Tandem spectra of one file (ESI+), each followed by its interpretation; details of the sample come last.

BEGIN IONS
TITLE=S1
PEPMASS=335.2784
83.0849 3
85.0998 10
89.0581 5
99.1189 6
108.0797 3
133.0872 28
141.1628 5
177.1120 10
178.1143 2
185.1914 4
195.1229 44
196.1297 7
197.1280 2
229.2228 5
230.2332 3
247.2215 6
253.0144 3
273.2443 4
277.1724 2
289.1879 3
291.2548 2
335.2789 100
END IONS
Likely formula C18H38O5 ([M+H]+, ion C18H39O5+). This scan alone may not settle the call. Confidence 0.85. Retention time: 6.0 min.
Structure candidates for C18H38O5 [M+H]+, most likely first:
  2-[2-[2-(2-decoxyethoxy)ethoxy]ethoxy]ethanol, CCCCCCCCCCOCCOCCOCCOCCO 31%
  2-[2-[2-[2-(3-methylnonoxy)ethoxy]ethoxy]ethoxy]ethanol, CCCCCCC(C)CCOCCOCCOCCOCCO 3%
  2-[2-[2-[2-(2-methylnonoxy)ethoxy]ethoxy]ethoxy]ethanol, CCCCCCCC(C)COCCOCCOCCOCCO 3%
  2-[2-[2-[2-(6-methylnonoxy)ethoxy]ethoxy]ethoxy]ethanol, CCCC(C)CCCCCOCCOCCOCCOCCO 3%
  other 60%
Peak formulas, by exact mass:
  335.2789: precursor
  291.2548: C16H35O4+ (loss of C2H4O)
  195.1229: C8H19O5+ (loss of C10H20)
  141.1628: C10H21+ (loss of C8H18O5)
  85.0998: C6H13+
  83.0849: C6H11+

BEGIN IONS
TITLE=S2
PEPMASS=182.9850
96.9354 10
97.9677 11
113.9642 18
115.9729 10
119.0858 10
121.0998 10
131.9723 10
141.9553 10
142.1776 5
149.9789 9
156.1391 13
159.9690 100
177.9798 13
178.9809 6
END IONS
Reads as inorganic or metal-containing ion. Confidence 0.80. Retention time: 5.9 min.

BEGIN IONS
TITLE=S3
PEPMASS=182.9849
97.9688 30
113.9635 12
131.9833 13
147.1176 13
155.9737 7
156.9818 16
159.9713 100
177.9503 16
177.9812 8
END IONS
Reads as inorganic or metal-containing ion. Confidence 0.80. Retention time: 5.5 min.

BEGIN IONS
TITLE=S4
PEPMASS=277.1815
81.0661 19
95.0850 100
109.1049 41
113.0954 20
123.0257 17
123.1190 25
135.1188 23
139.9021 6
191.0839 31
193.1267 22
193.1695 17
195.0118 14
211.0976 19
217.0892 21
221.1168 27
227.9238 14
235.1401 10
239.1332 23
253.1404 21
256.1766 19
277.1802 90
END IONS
Ion formula probably C14H29O3S+. This scan alone may not settle the call. Retention time: 5.5 min.

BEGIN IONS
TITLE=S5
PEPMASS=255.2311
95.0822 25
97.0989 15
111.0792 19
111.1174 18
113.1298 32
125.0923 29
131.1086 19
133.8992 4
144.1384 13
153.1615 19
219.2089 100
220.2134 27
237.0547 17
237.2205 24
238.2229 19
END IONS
Likely formula C16H30O2 ([M+H]+, ion C16H31O2+). Much of the strong signal is not assigned to this ion. Retention time: 5.7 min.

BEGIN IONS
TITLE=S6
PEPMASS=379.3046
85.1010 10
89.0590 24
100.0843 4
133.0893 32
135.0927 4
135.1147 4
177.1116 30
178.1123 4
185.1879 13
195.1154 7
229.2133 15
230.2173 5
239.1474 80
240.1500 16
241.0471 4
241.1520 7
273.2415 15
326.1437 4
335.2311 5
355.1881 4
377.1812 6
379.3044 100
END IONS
Likely formula C20H42O6 ([M+H]+, ion C20H43O6+). This scan alone may not settle the call. Confidence 0.84. Retention time: 6.0 min.
Structure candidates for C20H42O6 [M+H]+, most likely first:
  2-[2-[2-[2-(2-decoxyethoxy)ethoxy]ethoxy]ethoxy]ethanol, CCCCCCCCCCOCCOCCOCCOCCOCCO 29%
  CC(C)CCCCCCCOCCOCCOCCOCCOCCO 6%
  CCCCCCC(C)CCOCCOCCOCCOCCOCCO 5%
  CCCCCCC(CC)COCCOCCOCCOCCOCCO 3%
  CCCCCC(CC)CCOCCOCCOCCOCCOCCO 3%
  other 54%
Peak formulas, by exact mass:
  379.3044: precursor
  273.2415: C16H33O3+ (loss of C4H10O3)
  239.1474: C10H23O6+ (loss of C10H20)
  177.1116: C8H17O4+
  89.0590: C4H9O2+
  85.1010: C6H13+

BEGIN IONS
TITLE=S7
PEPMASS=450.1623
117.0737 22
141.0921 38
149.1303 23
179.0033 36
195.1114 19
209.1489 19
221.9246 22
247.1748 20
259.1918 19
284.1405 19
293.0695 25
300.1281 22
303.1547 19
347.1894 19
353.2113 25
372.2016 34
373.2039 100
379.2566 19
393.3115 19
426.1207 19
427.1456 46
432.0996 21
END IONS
Fragments with one fitting formula: 141.0921 C8H13O2+. No formula scored well. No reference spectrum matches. Retention time: 5.9 min.

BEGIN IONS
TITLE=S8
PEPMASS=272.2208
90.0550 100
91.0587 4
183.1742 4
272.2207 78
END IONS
Likely 2-(dodecanoylamino)propanoic acid, CCCCCCCCCCCC(=O)NC(C)C(=O)O or a close isomer (C15H29NO3, [M+H]+). Likely class: Carboxylic acids and derivatives. Confidence 0.82. Retention time: 5.8 min.
Structure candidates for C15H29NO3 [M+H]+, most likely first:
  2-(dodecanoylamino)propanoic acid, CCCCCCCCCCCC(=O)NC(C)C(=O)O 40%
  N-Dodecanoyl-N-methylglycine, CCCCCCCCCCCC(=O)N(C)CC(=O)O 17%
  other 43%
Peak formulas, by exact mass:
  272.2207: precursor
  183.1742: C12H23O+ (loss of C3H7NO2)
  90.0550: C3H8NO2+ (loss of C12H22O)

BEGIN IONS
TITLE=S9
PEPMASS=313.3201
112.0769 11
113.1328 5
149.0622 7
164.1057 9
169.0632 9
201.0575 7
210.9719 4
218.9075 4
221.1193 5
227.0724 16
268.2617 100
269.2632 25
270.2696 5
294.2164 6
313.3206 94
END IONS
Likely formula C19H40N2O ([M+H]+, ion C19H41N2O+). Confidence 0.88. Retention time: 5.5 min.
Structure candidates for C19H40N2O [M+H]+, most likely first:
  N-[3-(dimethylamino)propyl]tetradecanamide, CCCCCCCCCCCCCC(=O)NCCCN(C)C 14%
  other 86%
Peak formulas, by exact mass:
  313.3206: precursor
  268.2617: C17H34NO+ (loss of C2H7N)
  113.1328: C8H17+

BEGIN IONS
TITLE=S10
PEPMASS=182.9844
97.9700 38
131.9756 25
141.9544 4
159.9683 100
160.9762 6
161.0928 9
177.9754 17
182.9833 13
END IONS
Reads as inorganic or metal-containing ion. Confidence 0.80. Retention time: 5.9 min.

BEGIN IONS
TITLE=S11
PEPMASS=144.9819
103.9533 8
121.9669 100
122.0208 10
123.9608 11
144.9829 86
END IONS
Reads as inorganic or metal-containing ion. Confidence 0.80. Retention time: 5.7 min.

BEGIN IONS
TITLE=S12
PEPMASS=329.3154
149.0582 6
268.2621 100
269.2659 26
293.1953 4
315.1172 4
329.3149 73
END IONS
Likely formula C19H40N2O2 ([M+H]+, ion C19H41N2O2+). This scan alone may not settle the call. Confidence 0.90. Retention time: 5.5 min.
Structure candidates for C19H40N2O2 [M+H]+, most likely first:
  N,N-dimethyl-3-(tetradecanoylamino)propan-1-amine oxide, CCCCCCCCCCCCCC(=O)NCCC[N+](C)(C)[O-] 42%
  other 58%
Peak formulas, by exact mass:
  329.3149: precursor
  268.2621: C17H34NO+ (loss of C2H7NO)

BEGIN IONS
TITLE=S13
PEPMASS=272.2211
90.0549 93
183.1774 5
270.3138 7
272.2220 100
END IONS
Likely formula C15H29NO3 ([M+H]+, ion C15H30NO3+). Likely class: Carboxylic acids and derivatives. This scan alone may not settle the call. Confidence 0.87. Retention time: 5.7 min.
Structure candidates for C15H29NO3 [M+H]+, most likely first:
  N-Dodecanoyl-N-methylglycine, CCCCCCCCCCCC(=O)N(C)CC(=O)O 14%
  2-(dodecanoylamino)propanoic acid, CCCCCCCCCCCC(=O)NC(C)C(=O)O 5%
  other 81%
Peak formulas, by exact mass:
  272.2220: precursor
  90.0549: C3H8NO2+ (loss of C12H22O)

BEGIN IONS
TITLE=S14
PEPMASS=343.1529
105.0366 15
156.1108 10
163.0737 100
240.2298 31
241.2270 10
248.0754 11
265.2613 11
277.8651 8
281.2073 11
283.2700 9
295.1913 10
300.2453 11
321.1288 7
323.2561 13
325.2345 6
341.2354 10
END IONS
Ion formula probably C20H23O5+. Much of the strong signal is not assigned to this ion. Retention time: 6.0 min.

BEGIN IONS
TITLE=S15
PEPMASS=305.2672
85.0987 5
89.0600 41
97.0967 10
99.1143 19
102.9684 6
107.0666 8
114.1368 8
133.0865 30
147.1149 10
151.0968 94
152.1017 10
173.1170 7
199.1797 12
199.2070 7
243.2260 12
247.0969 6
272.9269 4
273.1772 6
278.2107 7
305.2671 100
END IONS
Likely formula C17H36O4 ([M+H]+, ion C17H37O4+). Likely class: Organooxygen compounds. This scan alone may not settle the call. Confidence 0.91. Retention time: 5.6 min.
Structure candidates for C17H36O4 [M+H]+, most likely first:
  2-[2-(2-undecoxyethoxy)ethoxy]ethanol, CCCCCCCCCCCOCCOCCOCCO 33%
  other 67%
Peak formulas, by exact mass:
  305.2671: precursor
  151.0968: C6H15O4+ (loss of C11H22)

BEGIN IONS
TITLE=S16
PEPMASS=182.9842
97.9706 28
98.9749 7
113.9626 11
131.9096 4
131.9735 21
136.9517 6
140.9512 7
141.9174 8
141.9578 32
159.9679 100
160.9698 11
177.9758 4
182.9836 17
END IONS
Reads as inorganic or metal-containing ion. Confidence 0.80. Retention time: 6.0 min.

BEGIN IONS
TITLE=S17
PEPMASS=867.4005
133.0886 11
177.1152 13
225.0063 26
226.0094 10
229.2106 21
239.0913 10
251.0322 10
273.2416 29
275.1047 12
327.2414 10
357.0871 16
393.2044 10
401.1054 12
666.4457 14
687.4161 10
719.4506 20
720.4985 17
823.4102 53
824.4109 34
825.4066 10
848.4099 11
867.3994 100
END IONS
Mass differences fit CO2 to 823.4102. No formula scored well. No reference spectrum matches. Retention time: 5.5 min.

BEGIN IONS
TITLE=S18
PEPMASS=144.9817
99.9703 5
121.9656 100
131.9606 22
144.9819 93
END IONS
Reads as inorganic or metal-containing ion. Confidence 0.80. Retention time: 5.7 min.

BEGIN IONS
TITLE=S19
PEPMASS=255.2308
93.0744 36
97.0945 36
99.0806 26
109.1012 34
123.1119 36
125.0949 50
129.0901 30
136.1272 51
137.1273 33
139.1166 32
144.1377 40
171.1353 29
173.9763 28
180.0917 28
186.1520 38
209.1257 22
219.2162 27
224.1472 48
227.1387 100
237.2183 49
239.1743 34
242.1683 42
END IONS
Likely formula C16H30O2 ([M+H]+, ion C16H31O2+). Much of the strong signal is not assigned to this ion. Retention time: 5.9 min.

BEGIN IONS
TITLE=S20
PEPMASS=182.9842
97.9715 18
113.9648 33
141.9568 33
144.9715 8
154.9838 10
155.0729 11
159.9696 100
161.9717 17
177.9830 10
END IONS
Reads as inorganic or metal-containing ion. Confidence 0.80. Retention time: 5.6 min.

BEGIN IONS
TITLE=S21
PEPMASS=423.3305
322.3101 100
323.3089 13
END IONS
Ion formula probably C22H47O7+. This scan alone may not settle the call. Retention time: 6.0 min.

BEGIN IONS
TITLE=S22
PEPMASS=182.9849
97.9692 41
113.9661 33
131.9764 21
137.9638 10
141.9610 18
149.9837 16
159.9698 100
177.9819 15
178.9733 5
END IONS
Reads as inorganic or metal-containing ion. Confidence 0.80. Retention time: 6.0 min.

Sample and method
Organism: Homo sapiens
Acquired on: maXis
Preparation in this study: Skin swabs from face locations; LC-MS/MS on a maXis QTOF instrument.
Sample metadata: material: facial skin swab; treatment: Colgate facial cleanser; time: day 14, 88 hours after use
Study: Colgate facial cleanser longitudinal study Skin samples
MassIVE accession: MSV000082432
